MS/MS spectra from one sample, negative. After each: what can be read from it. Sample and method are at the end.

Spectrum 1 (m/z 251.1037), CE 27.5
73.0407,100 (C2H5N2O-)|221.0930,54 (C11H13N2O3- (CH2O lost))|251.1037,46 (precursor)|164.0716,27 (C9H10NO2- (C3H5NO2 lost))|147.0452,17 (C9H7O2-)|103.0512,4|71.0138,4|85.0296,4|59.0137,3|222.0968,2|71.0251,2
Likely Ser-phe, NC(CO)C(=O)NC(Cc1ccccc1)C(=O)O or a close isomer (C12H16N2O4, [M-H]-). Likely class: Carboxylic acids and derivatives. Confidence 0.88.
Possible structures for C12H16N2O4 [M-H]- (probability): 0.88 Ser-phe, NC(CO)C(=O)NC(Cc1ccccc1)C(=O)O; 0.12 none of these

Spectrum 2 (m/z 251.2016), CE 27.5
251.2016,100 (precursor)|59.0137,2 (C2H3O2-)|71.0139,1 (C3H3O2-)|101.0245,1|233.1902,1|163.0056,1
A weak lead: FA 16:2, C16H28O2, [M-H]-. Confidence 0.69.

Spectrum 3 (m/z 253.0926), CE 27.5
59.0138,100 (C2H3O2-)|253.0926,73 (precursor)|71.0138,68 (C3H3O2-)|89.0245,65 (C3H5O3-)|101.0245,63 (C4H5O3-)|113.0244,31 (C5H5O3-)|161.0455,25 (C6H9O5- (C3H8O3 lost))|85.0296,16 (C4H5O2-)|119.0348,15 (C4H7O4-)|179.0563,9 (C6H11O6- (C3H6O2 lost))|87.0087,8 (C3H3O3-)|73.0297,8 (C3H5O2-)|83.0139,8 (C4H3O2-)|95.0139,5 (C5H3O2-)|143.0352,4|58.0058,4|72.9932,3|55.0188,3|97.0296,3|131.0354,3|125.0241,3|99.0087,2|149.0443,2
Tentatively OCC(O)COC1OC(CO)C(O)C(O)C1O or a related isomer (C9H18O8, [M-H]-). Confidence 0.60.
Possible structures for C9H18O8 [M-H]- (probability): 0.60 OCC(O)COC1OC(CO)C(O)C(O)C1O; 0.14 2-(alpha-galactosyl)glycerol, OCC(CO)OC1OC(CO)C(O)C(O)C1O; 0.03 OCC(CO)OC1(O)COC(CO)C(O)C1O; 0.23 none of these

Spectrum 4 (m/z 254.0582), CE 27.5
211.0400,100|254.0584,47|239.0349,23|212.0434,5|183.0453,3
Tentative composition C13H8N3O3-.

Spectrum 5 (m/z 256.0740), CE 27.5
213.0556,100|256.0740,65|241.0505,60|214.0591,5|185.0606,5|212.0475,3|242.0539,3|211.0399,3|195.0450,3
C13H10N3O3-; most likely C13H11N3O3 as [M-H]-. No structure assigned.

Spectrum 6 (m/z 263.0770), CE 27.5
59.0138,100 (C2H3O2-)|116.0718,9|71.0137,6 (C3H3O2-)|85.0294,5 (C4H5O2-)|113.0242,4|101.0246,4|119.0502,4|127.0877,4|80.9651,3|73.0294,3|79.9575,3|99.0087,2|133.0296,2|219.9109,2
C10H15O8-; most likely C10H16O8 as [M-H]-. No structure assigned. Confidence 0.77.

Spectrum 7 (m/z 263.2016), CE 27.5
263.2014,100 (precursor)|59.0137,2 (C2H3O2-)|219.2123,1 (C16H27- (CO2 lost))|71.0139,1 (C3H3O2-)|261.1853,1
A weak lead: FA 17:3, C17H28O2, [M-H]-. Confidence 0.59.

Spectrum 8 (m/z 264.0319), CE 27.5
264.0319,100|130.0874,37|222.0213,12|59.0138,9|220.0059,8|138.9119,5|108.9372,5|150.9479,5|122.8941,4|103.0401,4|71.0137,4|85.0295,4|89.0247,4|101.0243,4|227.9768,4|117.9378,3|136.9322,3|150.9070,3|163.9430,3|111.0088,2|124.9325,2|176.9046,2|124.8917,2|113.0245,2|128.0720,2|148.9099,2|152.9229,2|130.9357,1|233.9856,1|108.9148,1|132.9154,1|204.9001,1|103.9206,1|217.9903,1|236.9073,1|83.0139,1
Mass differences fit C2H2O to 222.0213. Small ions: 111.0088 C5H3O3-, 85.0295 C4H5O2-, 71.0137 C3H3O2-, 59.0138 C2H3O2-.

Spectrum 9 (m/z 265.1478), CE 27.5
96.9601,100 (HO4S-)|265.1476,75 (precursor)|79.9573,3
Likely Dodecyl sulfate, CCCCCCCCCCCCOS(=O)(=O)O or a close isomer (C12H26O4S, [M-H]-). Confidence 0.80.
Possible structures for C12H26O4S [M-H]- (probability): 0.80 Dodecyl sulfate, CCCCCCCCCCCCOS(=O)(=O)O; 0.20 none of these

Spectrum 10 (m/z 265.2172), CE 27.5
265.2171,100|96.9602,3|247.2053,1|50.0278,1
The ion is C17H29O2-.

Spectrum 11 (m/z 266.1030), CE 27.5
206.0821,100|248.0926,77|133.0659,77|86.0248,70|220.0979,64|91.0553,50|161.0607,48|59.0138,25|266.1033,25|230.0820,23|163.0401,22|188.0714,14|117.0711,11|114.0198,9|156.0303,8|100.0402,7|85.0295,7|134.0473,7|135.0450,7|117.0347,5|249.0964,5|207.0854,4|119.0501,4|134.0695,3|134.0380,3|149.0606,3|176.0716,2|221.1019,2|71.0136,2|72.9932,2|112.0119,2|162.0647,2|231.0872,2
Mass differences fit H2O to 248.0926, 2 H2O to 230.0820, CH2O2 to 220.0979, C2H4O2 to 206.0821. Ranked ion formulas (unconfirmed): C13H16NO5-, score 0.96. If C13H16NO5-: peaks explained: 248.0926 C13H14NO4-, 230.0820 C13H12NO3-, 220.0979 C12H14NO3-, 206.0821 C11H12NO3-, 188.0714 C11H10NO2-, 163.0401 C9H7O3-, 161.0607 C10H9O2-, 156.0303 C6H6NO4-, 135.0450 C8H7O2-, 133.0659 C9H9O-, 117.0711 C9H9-, 117.0347 C8H5O-, 114.0198 C4H4NO3-, 100.0402 C4H6NO2-, 91.0553 C7H7-, 86.0248 C3H4NO2-, 85.0295 C4H5O2-, 59.0138 C2H3O2-.

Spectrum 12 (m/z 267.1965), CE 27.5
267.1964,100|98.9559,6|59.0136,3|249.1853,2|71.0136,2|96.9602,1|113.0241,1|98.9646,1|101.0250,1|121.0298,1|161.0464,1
The ion is C16H27O3-.

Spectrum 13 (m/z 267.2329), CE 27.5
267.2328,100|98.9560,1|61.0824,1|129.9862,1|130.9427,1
The ion is C17H31O2-.

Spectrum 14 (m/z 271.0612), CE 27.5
271.0610,100 (precursor)|256.0739,48|241.0504,43 (C14H9O4- (CH2O lost))|213.0555,37 (C13H9O3- (C2H2O2 lost))|239.0348,37|240.0422,11|211.0398,8 (C13H7O3- (C2H4O2 lost))|227.0349,3 (C13H7O4- (C2H4O lost))|257.0772,2|108.0216,2|183.0450,2 (C12H7O2- (C3H4O3 lost))|242.0549,2|256.0396,2|212.0455,2|210.0312,1|214.0595,1|195.0442,1|255.0657,1|185.0605,1
The ion is C15H11O5-. Confidence 1.00.

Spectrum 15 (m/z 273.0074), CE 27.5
133.0296,100 (C8H5O2-)|193.0505,55 (C10H9O4- (SO3 lost))|123.0453,54 (C7H7O2-)|273.0079,35 (precursor)|80.9652,13 (HO3S-)|212.9864,8 (C8H5O5S- (C2H4O2 lost))|245.0453,8|151.0038,4|134.0328,4|95.0502,3|105.0347,3|65.0033,3|175.0250,3|107.0138,2
C10H9O7S-; most likely C10H10O7S as [M-H]-. No structure assigned. Confidence 0.85.
Possible structures for C10H10O7S [M-H]- (probability): 0.16 ferulic acid 4-sulfate, COc1cc(C=CC(=O)O)ccc1OS(=O)(=O)O; 0.13 methyl 3-(3-hydroxy-4-sulfooxyphenyl)prop-2-enoate, COC(=O)C=Cc1ccc(OS(=O)(=O)O)c(O)c1; 0.06 methyl 3-(4-hydroxy-3-sulfooxyphenyl)prop-2-enoate, COC(=O)C=Cc1ccc(O)c(OS(=O)(=O)O)c1; 0.65 none of these

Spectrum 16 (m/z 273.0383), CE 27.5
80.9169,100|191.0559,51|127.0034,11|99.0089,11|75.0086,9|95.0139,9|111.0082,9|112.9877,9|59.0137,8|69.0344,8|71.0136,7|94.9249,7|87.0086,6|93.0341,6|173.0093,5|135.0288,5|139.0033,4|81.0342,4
Small ions: 99.0089 C4H3O3-, 95.0139 C5H3O2-, 87.0086 C3H3O3-, 75.0086 C2H3O3-, 71.0136 C3H3O2-, 69.0344 C4H5O-, 59.0137 C2H3O2-.

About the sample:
Source given for the study: Arundina graminifolia
Acquired on: Q Exactive
Study: Reference metabolome of Arundina graminifolia, several tissues, redundant spectra removed
